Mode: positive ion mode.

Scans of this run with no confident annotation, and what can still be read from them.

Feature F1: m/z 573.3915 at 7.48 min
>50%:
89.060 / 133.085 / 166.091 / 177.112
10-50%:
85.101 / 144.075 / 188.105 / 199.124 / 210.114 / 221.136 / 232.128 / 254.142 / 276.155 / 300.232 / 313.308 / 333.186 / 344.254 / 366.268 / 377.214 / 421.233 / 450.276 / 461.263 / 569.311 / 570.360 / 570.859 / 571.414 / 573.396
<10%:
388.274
Low-mass fragments fit 133.085 C6H13O3+, 89.060 C4H9O2+, 85.101 C6H13+. Possible markers: 133.085 (polyethylene glycol unit), 89.060 (polyethylene glycol unit). Formula: undetermined. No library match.

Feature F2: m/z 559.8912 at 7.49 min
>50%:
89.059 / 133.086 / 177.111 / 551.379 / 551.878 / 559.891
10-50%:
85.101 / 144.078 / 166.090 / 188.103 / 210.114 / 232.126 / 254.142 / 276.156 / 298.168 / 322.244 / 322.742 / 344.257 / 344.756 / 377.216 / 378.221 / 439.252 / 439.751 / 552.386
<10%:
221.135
Low-mass fragments fit 133.086 C6H13O3+, 89.059 C4H9O2+, 85.101 C6H13+. Possible markers: 133.086 (polyethylene glycol unit), 89.059 (polyethylene glycol unit). Formula: undetermined. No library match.

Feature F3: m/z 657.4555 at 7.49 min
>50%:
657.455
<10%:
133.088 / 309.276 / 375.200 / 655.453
Tentatively CCCCCCCCC=CCCCCCCCC(=O)OCCOCCOCCOCCOCCOCCOCCOCCO or a related isomer (C34H66O10, [M+Na]+). This scan alone may not settle the call. Estimated probability 0.61.
Assigned peaks: 309.276 C18H38NaO2+; 375.200 C18H31O8+; 657.455 C34H66NaO10+ (precursor)
Ranked candidates for C34H66O10 [M+Na]+: 61% CCCCCCCCC=CCCCCCCCC(=O)OCCOCCOCCOCCOCCOCCOCCOCCO; 39% something else
